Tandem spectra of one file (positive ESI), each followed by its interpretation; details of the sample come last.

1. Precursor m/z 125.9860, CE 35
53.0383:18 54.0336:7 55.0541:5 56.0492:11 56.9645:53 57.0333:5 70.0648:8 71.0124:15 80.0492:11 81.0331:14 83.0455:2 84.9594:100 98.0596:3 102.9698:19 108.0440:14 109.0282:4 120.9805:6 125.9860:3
Reads as calcium adduct ion (CaC3H4NO2+). The spectrum may be mixed. RT = 678 s

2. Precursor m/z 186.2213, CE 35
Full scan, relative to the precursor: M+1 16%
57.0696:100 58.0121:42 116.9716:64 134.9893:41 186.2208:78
The ion is C12H28N+. RT = 677 s

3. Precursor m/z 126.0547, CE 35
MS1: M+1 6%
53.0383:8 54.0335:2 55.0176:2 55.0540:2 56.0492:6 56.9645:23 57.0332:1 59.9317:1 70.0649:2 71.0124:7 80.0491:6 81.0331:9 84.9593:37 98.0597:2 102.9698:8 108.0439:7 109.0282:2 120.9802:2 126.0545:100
Main product ions: 108.0439 C6H6NO+, 81.0331 C5H5O+, 53.0383 C4H5+. C6H8NO2+; most likely C6H7NO2 as [M+H]+. No structure assigned. RT = 679 s

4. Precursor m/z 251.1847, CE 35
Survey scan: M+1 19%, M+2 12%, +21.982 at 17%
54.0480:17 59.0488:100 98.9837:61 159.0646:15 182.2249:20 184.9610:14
Tentative composition C12H27O5+. This scan alone may not settle the call. Much of the strong signal is not assigned to this ion. RT = 679 s

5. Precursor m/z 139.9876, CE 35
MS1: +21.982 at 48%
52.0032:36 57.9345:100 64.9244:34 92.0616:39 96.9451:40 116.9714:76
Likely inorganic or metal-containing ion. RT = 678 s

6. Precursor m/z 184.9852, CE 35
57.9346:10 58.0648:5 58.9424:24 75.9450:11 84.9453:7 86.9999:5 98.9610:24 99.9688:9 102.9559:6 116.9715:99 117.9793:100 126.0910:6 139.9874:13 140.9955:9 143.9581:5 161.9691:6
Likely inorganic or metal-containing ion. RT = 677 s

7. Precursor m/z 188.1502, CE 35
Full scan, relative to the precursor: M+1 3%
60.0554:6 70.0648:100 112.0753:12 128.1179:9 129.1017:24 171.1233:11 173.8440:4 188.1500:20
Tentatively 2-amino-5-(diaminomethylideneamino)-N-methylpentanamide, CNC(=O)C(N)CCCN=C(N)N (C7H17N5O, [M+H]+). Class: Carboxylic acids and derivatives. RT = 678 s.
Candidates for C7H17N5O [M+H]+, with the chance of each: 2-amino-5-(diaminomethylideneamino)-N-methylpentanamide, CNC(=O)C(N)CCCN=C(N)N (0.63); not listed (0.37)

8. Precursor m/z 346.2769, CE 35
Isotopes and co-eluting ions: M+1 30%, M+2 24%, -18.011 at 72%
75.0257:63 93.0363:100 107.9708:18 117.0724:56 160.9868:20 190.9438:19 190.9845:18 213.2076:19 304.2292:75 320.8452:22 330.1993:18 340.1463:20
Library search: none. Candidate ion formulas, none certain: C19H40NO2S+ (score 0.15, explains 56%). Losses from the precursor: C3H6 to 304.2292. RT = 678 s

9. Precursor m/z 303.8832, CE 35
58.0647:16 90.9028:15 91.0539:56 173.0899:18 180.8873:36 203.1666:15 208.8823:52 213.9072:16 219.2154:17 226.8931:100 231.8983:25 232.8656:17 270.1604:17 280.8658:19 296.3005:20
Likely inorganic or metal-containing ion. The spectrum may be mixed. RT = 677 s

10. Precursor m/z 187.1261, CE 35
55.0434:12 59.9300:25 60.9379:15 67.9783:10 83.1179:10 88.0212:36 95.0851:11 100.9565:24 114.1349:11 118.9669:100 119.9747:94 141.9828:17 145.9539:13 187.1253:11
Likely inorganic or metal-containing ion. RT = 677 s

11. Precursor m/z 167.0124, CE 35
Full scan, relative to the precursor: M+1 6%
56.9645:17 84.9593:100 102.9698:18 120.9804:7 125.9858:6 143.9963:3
Likely inorganic or metal-containing ion. RT = 679 s

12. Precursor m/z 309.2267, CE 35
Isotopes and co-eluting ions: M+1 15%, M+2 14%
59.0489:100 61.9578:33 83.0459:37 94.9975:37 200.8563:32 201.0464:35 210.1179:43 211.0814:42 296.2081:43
Tentative composition C15H33O6+. This scan alone may not settle the call. Much of the strong signal is not assigned to this ion. RT = 679 s

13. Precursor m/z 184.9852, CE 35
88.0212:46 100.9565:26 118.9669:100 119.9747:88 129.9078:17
Likely inorganic or metal-containing ion. RT = 678 s

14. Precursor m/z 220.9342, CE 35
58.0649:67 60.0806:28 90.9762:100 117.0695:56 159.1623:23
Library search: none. No formula scored well. RT = 678 s

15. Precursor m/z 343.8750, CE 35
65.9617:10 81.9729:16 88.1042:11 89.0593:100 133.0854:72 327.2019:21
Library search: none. No formula scored well. The spectrum may be mixed. RT = 677 s

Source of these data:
Organism or sample type: Homo sapiens
MS platform: Obitrap ID-X Tribrid
Run details: time: 2-10 days (fresh, pre-placement); decomposition stage: Fresh; clinical group: deceased body donor; method: HILIC, positive ESI, metabolomics; material: tibial bone
Data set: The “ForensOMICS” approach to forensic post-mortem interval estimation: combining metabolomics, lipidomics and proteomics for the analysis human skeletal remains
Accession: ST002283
